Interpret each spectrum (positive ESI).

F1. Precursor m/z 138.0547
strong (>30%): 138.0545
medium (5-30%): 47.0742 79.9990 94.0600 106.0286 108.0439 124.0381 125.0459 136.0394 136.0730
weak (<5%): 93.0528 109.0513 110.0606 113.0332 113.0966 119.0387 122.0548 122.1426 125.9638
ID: Precursor loses CO to 110.0606, CH2O to 108.0439, CH4O to 106.0286. The ion is C7H8NO2+. RT 65 s.

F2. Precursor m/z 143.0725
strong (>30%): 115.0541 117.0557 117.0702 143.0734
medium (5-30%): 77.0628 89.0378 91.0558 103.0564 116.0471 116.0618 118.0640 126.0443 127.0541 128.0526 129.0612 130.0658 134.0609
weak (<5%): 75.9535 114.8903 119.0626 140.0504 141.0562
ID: By mass alone: 127.0541 C10H7+. RT 58 s.

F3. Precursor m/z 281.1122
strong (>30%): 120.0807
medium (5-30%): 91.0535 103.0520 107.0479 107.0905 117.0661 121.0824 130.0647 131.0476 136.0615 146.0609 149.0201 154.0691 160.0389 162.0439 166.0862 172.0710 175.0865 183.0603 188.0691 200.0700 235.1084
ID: Likely Asp-Phe, NC(CC(=O)O)C(=O)NC(Cc1ccccc1)C(=O)O or a close isomer (C13H16N2O5, [M+H]+). RT 64 s.
Chance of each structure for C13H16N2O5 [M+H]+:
  Asp-Phe, NC(CC(=O)O)C(=O)NC(Cc1ccccc1)C(=O)O: 0.80
  beta-aspartyl-phenylalanine, NC(CC(=O)NC(Cc1ccccc1)C(=O)O)C(=O)O: 0.06
  other: 0.14

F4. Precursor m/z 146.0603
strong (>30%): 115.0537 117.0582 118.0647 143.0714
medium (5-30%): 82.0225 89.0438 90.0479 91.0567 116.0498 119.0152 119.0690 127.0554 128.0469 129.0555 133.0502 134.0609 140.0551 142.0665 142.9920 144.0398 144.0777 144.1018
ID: Precursor loses CO to 118.0647, CH2O to 116.0498. The ion is C9H8NO+. May be an in-source fragment. RT 61 s.

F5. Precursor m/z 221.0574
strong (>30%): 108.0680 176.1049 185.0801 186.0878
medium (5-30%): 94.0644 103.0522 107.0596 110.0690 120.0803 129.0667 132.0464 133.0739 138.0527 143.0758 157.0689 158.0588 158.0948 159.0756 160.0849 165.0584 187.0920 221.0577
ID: Precursor loses HCl to 185.0801. C10H10ClN4+; most likely C10H9ClN4 as [M+H]+. No structure assigned. This scan alone may not settle the call. RT 43 s.

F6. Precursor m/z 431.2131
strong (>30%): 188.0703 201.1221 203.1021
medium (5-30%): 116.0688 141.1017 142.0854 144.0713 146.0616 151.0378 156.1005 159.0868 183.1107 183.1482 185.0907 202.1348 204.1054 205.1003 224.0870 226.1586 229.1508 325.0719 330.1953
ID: Best ion formula, uncertain: C18H31N4O8+. This scan alone may not settle the call. RT 69 s.

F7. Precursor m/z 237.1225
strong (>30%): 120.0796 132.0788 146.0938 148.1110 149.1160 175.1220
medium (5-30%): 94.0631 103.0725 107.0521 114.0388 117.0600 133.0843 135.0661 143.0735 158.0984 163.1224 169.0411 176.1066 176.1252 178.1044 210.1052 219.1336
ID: Precursor loses C2H2O3 to 163.1224. Best ion formula, uncertain: C12H17N2O3+. RT 52 s.

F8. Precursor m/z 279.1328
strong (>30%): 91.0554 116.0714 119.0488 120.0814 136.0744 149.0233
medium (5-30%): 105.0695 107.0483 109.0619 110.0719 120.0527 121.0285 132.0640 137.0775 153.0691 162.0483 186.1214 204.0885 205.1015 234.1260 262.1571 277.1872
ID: C14H19N2O4+; most likely C14H18N2O4 as [M+H]+. No structure assigned. Likely class: Carboxylic acids and derivatives. This scan alone may not settle the call. RT 47 s.

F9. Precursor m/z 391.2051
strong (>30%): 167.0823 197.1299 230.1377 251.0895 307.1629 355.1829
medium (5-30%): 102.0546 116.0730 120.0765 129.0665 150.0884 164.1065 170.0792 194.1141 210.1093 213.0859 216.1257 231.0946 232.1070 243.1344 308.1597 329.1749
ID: Precursor loses 2 H2O to 355.1829. C17H31N2O8+; most likely C17H30N2O8 as [M+H]+. No structure assigned. Likely class: Carboxylic acids and derivatives. This scan alone may not settle the call. RT 82 s.
Chance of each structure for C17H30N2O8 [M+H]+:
  CC(C)CC(NCC(=O)C(O)C(O)C(O)CO)C(=O)N1CCCC1C(=O)O (in silico): 0.14
  other: 0.86

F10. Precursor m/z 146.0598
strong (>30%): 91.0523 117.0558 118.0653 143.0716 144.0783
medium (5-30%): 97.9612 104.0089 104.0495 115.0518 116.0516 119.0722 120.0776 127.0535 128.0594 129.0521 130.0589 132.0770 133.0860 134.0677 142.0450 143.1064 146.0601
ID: Precursor loses CO to 118.0653. The ion is C9H8NO+. This scan alone may not settle the call. RT 53 s.

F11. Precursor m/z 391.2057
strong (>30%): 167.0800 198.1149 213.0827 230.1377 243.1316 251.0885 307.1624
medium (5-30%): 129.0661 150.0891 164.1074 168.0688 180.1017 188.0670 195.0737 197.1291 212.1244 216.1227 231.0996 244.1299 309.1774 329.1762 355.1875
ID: C17H31N2O8+; most likely C17H30N2O8 as [M+H]+. No structure assigned. Likely class: Carboxylic acids and derivatives. This scan alone may not settle the call. RT 75 s.
Chance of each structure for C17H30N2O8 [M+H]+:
  CC(C)CC(NCC(=O)C(O)C(O)C(O)CO)C(=O)N1CCCC1C(=O)O (in silico): 0.10
  CCC(C)C(NCC(=O)C(O)C(O)C(O)CO)C(=O)N1CCCC1C(=O)O (in silico): 0.03
  other: 0.87

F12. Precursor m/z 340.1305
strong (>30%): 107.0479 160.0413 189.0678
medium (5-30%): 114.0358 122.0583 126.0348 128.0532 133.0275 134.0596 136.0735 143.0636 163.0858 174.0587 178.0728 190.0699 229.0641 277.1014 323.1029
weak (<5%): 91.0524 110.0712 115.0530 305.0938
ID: Precursor loses NH3 to 323.1029. Tentatively CC1(C)SC(CNC(=O)C(N)c2ccc(O)cc2)NC1C(=O)O (C15H21N3O4S, [M+H]+). Likely class: Carboxylic acids and derivatives. RT 46 s.
Chance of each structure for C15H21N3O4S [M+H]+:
  CC1(C)SC(CNC(=O)C(N)c2ccc(O)cc2)NC1C(=O)O: 0.60
  other: 0.40

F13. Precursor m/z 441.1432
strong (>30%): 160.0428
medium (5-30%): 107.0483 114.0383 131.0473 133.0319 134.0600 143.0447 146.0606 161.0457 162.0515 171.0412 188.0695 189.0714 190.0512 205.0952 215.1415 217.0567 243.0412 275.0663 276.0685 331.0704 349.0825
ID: Best ion formula, uncertain: C18H25N4O7S+. RT 59 s.
Chance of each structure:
  CC1(C)SC(C(NC(=O)C(N)c2ccc(O)cc2)C(=O)NCC(=O)O)NC1C(=O)O as [M+H]+ (in silico): 0.06
  CC1(C)SC2C(NC(=O)C(NCC(=O)O)c3ccc(O)cc3)C(=O)N2C1C(=O)O as [M+NH4]+ (in silico): 0.05
  CC1(C)SC2C(NC(=O)C(NC(=O)CO)c3ccc(O)cc3)C(=O)N2C1C(=O)O as [M+NH4]+ (in silico): 0.03
  other: 0.86

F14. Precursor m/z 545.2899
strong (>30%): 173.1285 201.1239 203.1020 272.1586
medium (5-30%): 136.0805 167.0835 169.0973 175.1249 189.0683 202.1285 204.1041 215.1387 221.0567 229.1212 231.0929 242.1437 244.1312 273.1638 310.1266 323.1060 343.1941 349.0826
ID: Tentatively CC(NC(=O)C(NC(=O)C(N)C(C)O)C(C)C)C(=O)NC(C)C(=O)N1CCCC1C(=O)NC(CO)C(=O)O or a related isomer (C23H40N6O9, [M+H]+). Likely class: Polypeptides. This scan alone may not settle the call. RT 49 s.
Chance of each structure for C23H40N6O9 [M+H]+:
  CC(NC(=O)C(NC(=O)C(N)C(C)O)C(C)C)C(=O)NC(C)C(=O)N1CCCC1C(=O)NC(CO)C(=O)O: 0.33
  other: 0.67

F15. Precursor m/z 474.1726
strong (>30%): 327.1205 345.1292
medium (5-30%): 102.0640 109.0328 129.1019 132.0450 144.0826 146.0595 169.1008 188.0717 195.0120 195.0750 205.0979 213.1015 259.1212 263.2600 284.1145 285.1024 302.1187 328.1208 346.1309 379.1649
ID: Precursor loses C5H7NO3 to 345.1292. Tentatively Folinic acid, Nc1nc(=O)c2c([nH]1)NCC(CNc1ccc(C(=O)NC(CCC(=O)O)C(=O)O)cc1)N2C=O (C20H23N7O7, [M+H]+). RT 76 s.
Chance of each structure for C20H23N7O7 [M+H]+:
  Folinic acid, Nc1nc(=O)c2c([nH]1)NCC(CNc1ccc(C(=O)NC(CCC(=O)O)C(=O)O)cc1)N2C=O: 0.56
  other: 0.44

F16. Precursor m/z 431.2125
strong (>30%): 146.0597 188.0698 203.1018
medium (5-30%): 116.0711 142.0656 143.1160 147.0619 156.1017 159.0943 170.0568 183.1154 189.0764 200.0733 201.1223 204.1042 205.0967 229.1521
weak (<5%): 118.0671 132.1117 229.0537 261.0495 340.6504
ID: Best ion formula, uncertain: C18H31N4O8+. This scan alone may not settle the call. RT 65 s.

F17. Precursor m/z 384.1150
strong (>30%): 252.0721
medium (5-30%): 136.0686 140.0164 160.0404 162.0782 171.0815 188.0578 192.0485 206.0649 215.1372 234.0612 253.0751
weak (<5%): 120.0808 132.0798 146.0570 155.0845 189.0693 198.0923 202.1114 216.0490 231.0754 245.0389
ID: Precursor loses C5H8O4 to 252.0721. [M+H]+ of C14H17N5O8, probably S-N6-succinyladenosine, O=C(O)CC(Nc1ncnc2c1ncn2C1OC(CO)C(O)C1O)C(=O)O. RT 48 s.
Chance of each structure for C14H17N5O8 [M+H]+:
  S-N6-succinyladenosine, O=C(O)CC(Nc1ncnc2c1ncn2C1OC(CO)C(O)C1O)C(=O)O: 0.79
  other: 0.21

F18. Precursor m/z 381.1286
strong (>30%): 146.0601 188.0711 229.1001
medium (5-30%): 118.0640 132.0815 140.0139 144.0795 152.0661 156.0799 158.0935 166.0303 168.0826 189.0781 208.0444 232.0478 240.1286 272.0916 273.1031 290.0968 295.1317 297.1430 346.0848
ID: C17H21N2O8+; most likely C17H20N2O8 as [M+H]+. No structure assigned. RT 69 s.

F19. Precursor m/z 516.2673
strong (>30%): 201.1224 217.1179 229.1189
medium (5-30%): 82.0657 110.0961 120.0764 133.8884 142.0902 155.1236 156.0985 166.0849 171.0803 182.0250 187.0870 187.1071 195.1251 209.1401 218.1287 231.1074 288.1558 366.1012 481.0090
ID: By mass alone: 82.0657 C5H8N+. RT 89 s.

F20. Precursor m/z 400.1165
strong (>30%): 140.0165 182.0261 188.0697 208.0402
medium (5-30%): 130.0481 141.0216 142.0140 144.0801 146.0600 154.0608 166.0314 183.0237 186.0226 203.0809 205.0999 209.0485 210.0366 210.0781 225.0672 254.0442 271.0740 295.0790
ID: Ranked ion formulas (unconfirmed): C16H22N3O7S+ 0.65. RT 57 s.

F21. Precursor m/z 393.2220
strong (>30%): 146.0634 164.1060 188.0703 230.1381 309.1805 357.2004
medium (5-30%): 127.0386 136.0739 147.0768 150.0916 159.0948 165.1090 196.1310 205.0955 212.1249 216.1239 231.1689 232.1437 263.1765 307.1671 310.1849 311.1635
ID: Precursor loses 2 H2O to 357.2004, C6H10O5 to 231.1689. C17H33N2O8+; most likely C17H32N2O8 as [M+H]+. No structure assigned. Likely class: Carboxylic acids and derivatives. This scan alone may not settle the call. RT 60 s.

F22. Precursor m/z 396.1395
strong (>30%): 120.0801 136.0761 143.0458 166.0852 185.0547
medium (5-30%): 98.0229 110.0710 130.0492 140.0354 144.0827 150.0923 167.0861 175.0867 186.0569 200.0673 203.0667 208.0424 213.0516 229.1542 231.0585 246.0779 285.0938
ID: Best ion formula, uncertain: C17H22N3O8+. RT 93 s.
Chance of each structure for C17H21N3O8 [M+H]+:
  Asp-Asp-Phe, NC(CC(=O)O)C(=O)NC(CC(=O)O)C(=O)NC(Cc1ccccc1)C(=O)O: 0.22
  NC(CC(=O)NC(CC(=O)O)C(=O)NC(Cc1ccccc1)C(=O)O)C(=O)O: 0.04
  other: 0.74

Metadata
Listed for the study as a whole: Homo sapiens, Rattus norvegicus
Instrument: maXis
Preparation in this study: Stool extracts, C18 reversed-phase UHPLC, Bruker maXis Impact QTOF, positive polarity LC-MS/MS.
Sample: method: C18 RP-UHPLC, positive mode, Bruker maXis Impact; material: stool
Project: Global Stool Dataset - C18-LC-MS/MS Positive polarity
